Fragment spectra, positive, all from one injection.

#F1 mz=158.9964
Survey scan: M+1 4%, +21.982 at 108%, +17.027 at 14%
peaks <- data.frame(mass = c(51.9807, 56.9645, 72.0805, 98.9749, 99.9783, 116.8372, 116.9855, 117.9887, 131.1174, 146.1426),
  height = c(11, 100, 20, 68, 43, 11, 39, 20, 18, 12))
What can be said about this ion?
Likely inorganic or metal-containing ion. Confidence 0.80. RT 10.2 min. CE 35.

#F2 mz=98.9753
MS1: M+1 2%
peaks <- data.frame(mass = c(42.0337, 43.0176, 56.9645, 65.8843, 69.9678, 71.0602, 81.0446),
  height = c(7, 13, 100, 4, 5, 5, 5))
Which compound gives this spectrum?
Losses from the precursor: C2H2O to 56.9645. RT 10.2 min. CE 35.

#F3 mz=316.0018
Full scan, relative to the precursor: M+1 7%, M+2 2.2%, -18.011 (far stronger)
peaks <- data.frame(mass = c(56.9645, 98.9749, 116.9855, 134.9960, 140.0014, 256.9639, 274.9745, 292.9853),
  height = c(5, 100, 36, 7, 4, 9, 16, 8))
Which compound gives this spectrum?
Likely inorganic or metal-containing ion. Confidence 0.80. RT 10.2 min. CE 35.

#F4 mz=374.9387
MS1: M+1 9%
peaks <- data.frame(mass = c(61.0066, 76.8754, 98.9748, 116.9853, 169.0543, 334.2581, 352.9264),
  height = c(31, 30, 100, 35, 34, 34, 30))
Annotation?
Likely inorganic or metal-containing ion. Confidence 0.65. RT 10.2 min. CE 35.

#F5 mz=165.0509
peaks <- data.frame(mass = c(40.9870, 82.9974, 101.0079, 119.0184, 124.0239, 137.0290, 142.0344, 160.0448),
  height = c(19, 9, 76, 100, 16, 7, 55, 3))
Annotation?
Likely magnesium adduct ion: MgC6H9N2O2+. Confidence 0.65. RT 10.2 min. CE 35.

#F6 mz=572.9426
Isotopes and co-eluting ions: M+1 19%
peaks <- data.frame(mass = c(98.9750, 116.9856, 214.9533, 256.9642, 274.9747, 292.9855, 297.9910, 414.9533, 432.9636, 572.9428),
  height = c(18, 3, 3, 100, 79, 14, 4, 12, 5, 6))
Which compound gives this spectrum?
Likely inorganic or metal-containing ion. Confidence 0.80. RT 10.2 min. CE 35.

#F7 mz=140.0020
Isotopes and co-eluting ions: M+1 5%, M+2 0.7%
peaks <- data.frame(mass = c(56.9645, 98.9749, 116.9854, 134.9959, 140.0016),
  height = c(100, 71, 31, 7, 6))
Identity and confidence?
Likely inorganic or metal-containing ion. Confidence 0.80. RT 10.2 min. CE 35.

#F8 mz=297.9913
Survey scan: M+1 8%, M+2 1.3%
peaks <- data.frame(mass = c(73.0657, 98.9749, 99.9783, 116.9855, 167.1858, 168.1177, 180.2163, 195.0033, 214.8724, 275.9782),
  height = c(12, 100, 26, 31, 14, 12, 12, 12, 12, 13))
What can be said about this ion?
Likely inorganic or metal-containing ion. Confidence 0.65. RT 10.2 min. CE 35.

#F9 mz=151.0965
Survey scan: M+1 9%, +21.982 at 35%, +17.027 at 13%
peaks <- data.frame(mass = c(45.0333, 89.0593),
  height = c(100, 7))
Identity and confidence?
[M+H]+ of C6H14O4, probably Triethylene glycol, OCCOCCOCCO. Class: Organooxygen compounds. Confidence 0.77. RT 10.2 min. CE 35.
Ranked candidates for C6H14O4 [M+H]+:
0.77 Triethylene glycol, OCCOCCOCCO
0.23 other
Peak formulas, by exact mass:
45.0333 C2H5O+
89.0593 C4H9O2+ (C2H6O2 lost)

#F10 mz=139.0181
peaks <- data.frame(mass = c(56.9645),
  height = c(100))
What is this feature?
Likely inorganic or metal-containing ion. Confidence 0.65. RT 10.2 min. CE 35.

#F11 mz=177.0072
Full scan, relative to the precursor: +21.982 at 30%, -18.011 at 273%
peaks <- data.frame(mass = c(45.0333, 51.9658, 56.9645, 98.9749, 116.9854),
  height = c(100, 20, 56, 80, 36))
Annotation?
Likely inorganic or metal-containing ion. Confidence 0.65. RT 10.2 min. CE 35.

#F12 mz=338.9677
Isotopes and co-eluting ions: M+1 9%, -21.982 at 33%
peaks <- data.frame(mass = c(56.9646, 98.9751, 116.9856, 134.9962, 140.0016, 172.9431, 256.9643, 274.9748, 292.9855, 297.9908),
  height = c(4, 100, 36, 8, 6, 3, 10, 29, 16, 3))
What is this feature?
Likely inorganic or metal-containing ion. Confidence 0.80. RT 10.2 min. CE 35.

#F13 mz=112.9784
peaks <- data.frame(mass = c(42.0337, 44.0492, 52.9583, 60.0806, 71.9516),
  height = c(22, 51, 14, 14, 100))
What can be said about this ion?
Not annotated. RT 10.2 min. CE 35.

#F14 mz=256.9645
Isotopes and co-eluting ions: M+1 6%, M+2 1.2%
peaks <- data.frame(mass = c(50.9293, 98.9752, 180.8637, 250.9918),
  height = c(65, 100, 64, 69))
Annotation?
Likely inorganic or metal-containing ion. Confidence 0.65. RT 10.2 min. CE 35.

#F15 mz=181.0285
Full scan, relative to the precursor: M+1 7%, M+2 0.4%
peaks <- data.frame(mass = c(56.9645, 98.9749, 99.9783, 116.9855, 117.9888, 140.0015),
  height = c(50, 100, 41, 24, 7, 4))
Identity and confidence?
Likely inorganic or metal-containing ion. Confidence 0.80. RT 10.2 min. CE 35.

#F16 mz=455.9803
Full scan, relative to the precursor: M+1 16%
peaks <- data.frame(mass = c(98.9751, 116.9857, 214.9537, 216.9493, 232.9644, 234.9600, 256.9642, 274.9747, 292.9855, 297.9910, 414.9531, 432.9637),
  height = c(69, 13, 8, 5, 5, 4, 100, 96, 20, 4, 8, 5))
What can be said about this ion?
Likely inorganic or metal-containing ion. Confidence 0.80. RT 10.2 min. CE 35.

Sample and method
Species: Homo sapiens
Mass spectrometer: Thermo Orbitrap Fusion Lumos Tribrid
This injection: treatment: CD19 CAR T cell therapy; material: bone marrow serum; clinical group: leukemia, short-term responder to CD19 CAR T therapy; method: HILIC positive; time: day 28 after CAR T infusion; sample source: Bone marrow serum
Title: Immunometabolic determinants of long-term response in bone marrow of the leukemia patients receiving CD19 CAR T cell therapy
